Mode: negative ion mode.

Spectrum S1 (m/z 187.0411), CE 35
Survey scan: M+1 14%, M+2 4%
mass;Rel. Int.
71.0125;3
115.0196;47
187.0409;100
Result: Formula candidates: C11H7O3- 0.45. Eluted at 276 s.

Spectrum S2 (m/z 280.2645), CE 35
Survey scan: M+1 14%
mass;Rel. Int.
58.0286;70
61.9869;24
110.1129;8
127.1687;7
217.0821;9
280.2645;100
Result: Best ion formula, uncertain: C18H34NO-. Eluted at 315 s.

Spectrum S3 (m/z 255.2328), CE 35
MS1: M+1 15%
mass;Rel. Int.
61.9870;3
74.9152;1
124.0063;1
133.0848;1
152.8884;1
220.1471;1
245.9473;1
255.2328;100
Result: Best ion formula, uncertain: C16H31O2-. Eluted at 301 s.

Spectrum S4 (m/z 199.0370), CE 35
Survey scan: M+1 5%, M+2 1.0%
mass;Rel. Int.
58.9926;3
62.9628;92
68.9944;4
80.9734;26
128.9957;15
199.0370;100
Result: Best ion formula, uncertain: C5H12O6P-. Eluted at 314 s.

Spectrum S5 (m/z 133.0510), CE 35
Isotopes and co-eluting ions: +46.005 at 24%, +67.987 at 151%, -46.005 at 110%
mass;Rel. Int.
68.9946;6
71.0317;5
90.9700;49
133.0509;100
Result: Best ion formula, uncertain: C5H9O4-. Eluted at 321 s.

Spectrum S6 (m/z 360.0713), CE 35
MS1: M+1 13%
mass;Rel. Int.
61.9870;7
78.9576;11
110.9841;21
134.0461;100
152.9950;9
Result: [M-H]- of C11H16N5O7P, probably COP(=O)(O)OCC1OC(n2cnc3c(N)ncnc32)C(O)C1O. Likely class: Purine nucleotides. Confidence 0.72. Eluted at 298 s.
Candidates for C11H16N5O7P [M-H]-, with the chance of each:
- COP(=O)(O)OCC1OC(n2cnc3c(N)ncnc32)C(O)C1O 0.72
- COP(=O)(O)OC1C(CO)OC(n2cnc3c(N)ncnc32)C1O 0.03
- something else 0.25
Peak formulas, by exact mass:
- 134.0461 C4H8NO4-

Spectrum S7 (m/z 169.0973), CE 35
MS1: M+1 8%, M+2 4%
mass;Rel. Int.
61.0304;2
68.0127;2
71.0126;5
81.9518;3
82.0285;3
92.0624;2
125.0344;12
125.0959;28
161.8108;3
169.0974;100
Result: Best ion formula, uncertain: C8H13N2O2-. This spectrum alone may not be enough to confirm it. Eluted at 254 s.

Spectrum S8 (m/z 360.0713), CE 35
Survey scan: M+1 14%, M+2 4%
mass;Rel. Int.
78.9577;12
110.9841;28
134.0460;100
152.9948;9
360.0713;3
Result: [M-H]- of C11H16N5O7P, probably COP(=O)(O)OCC1OC(n2cnc3c(N)ncnc32)C(O)C1O. Likely class: Purine nucleotides. Confidence 0.72. Eluted at 273 s.
Candidates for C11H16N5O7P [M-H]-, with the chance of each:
- COP(=O)(O)OCC1OC(n2cnc3c(N)ncnc32)C(O)C1O 0.72
- COP(=O)(O)OC1C(CO)OC(n2cnc3c(N)ncnc32)C1O 0.03
- something else 0.25
Peak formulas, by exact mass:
- 134.0460 C4H8NO4-
- 360.0713 C11H15N5O7P- (precursor)

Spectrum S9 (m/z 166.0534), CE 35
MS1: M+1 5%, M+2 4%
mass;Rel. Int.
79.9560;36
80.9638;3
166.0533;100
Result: Reads as inorganic or metal-containing ion. This scan alone may not settle the call. Confidence 0.78. Eluted at 321 s.

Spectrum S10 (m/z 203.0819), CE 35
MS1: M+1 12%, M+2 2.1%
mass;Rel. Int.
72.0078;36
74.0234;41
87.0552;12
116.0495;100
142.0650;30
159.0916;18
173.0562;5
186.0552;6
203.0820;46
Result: Best ion formula, uncertain: C11H11N2O2-. This spectrum alone may not be enough to confirm it. Eluted at 301 s.

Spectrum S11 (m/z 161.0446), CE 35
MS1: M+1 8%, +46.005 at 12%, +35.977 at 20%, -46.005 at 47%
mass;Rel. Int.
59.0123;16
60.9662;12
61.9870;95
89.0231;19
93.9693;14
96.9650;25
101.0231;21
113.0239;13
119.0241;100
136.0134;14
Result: Best ion formula, uncertain: C6H9O5-. This scan alone may not settle the call. Some main peaks are unassigned, so the spectrum may be mixed. Eluted at 308 s.

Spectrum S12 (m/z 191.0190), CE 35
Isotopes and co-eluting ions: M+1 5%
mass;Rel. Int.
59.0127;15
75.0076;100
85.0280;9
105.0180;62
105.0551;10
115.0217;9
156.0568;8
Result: Best ion formula, uncertain: C6H7O7-. This scan alone may not settle the call. Eluted at 321 s.

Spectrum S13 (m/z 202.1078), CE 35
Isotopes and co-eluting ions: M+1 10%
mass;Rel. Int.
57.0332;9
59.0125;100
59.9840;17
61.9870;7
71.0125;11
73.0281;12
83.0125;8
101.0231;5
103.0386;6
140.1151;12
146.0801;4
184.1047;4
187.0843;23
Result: Likely formula C9H17NO4 ([M-H]-, ion C9H16NO4-). Eluted at 286 s.

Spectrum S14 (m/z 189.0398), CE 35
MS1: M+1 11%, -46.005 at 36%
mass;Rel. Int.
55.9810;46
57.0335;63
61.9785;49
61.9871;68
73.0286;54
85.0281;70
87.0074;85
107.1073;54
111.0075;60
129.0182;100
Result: Composition C7H9O6-; not identified further. This scan alone may not settle the call. Eluted at 308 s.

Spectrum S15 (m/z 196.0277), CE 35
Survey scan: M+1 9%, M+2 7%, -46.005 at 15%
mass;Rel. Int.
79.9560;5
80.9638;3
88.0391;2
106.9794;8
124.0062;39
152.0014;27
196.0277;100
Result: Composition C5H10NO5S-; not identified further. Eluted at 264 s.

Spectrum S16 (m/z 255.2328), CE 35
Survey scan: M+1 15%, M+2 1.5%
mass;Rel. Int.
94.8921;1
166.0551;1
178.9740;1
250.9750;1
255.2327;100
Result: Best ion formula, uncertain: C16H31O2-. Eluted at 276 s.

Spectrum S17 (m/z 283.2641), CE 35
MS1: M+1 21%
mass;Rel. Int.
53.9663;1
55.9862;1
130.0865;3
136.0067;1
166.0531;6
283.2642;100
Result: Composition C18H35O2-; not identified further. Eluted at 276 s.

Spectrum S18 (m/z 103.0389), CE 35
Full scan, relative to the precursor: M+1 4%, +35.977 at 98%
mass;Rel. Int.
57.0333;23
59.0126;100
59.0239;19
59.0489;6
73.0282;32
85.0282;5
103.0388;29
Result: Neutral losses: CH2O to 73.0282, CH2O2 to 57.0333. Eluted at 298 s.

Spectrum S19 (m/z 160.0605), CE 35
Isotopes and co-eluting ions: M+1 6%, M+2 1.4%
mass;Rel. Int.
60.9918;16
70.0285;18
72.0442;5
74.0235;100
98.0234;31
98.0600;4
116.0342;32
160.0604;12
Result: [M-H]- of C6H11NO4, probably N-acetyl-threonine, CC(=O)NC(C(=O)O)C(C)O. Eluted at 257 s.

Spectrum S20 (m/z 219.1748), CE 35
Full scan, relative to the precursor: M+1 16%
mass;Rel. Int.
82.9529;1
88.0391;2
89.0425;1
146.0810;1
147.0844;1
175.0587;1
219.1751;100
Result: Composition C15H23O-; not identified further. This scan alone may not settle the call. Eluted at 257 s.

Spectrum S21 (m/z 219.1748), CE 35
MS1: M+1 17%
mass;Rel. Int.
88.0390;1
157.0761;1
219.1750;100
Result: Best ion formula, uncertain: C15H23O-. This scan alone may not settle the call. Eluted at 282 s.

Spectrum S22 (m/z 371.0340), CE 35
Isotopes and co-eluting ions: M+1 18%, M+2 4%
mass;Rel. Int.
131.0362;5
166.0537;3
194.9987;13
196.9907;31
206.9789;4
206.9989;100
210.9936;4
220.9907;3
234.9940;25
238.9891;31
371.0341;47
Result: Likely formula C17H12N2O6S ([M-H]-, ion C17H11N2O6S-). Eluted at 254 s.

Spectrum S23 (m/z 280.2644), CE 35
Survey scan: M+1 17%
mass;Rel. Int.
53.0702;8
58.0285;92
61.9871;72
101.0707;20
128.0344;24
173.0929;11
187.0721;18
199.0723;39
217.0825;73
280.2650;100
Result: Composition C18H34NO-; not identified further. This scan alone may not settle the call. Some main peaks are unassigned, so the spectrum may be mixed. Eluted at 279 s.

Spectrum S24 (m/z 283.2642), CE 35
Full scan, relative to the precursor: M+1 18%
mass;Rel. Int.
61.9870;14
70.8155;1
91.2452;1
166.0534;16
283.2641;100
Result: Composition C18H35O2-; not identified further. This scan alone may not settle the call. Eluted at 305 s.

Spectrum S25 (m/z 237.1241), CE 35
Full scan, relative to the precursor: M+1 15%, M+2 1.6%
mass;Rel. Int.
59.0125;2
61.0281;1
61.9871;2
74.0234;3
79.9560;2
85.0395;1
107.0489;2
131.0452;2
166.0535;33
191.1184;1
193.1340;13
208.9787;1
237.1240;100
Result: Best ion formula, uncertain: C12H17N2O3-. This scan alone may not settle the call. Eluted at 273 s.

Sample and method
Source: Mus musculus
Acquired on: Thermo Q Exactive Orbitrap
Genotype: Akita diabetic dam
Health: diabetic pregnancy (hyperglycemic)
Treatment: 13C-glucose infusion of dam for 3 hours
Time: embryonic day 10
Material: fetal heart
Study: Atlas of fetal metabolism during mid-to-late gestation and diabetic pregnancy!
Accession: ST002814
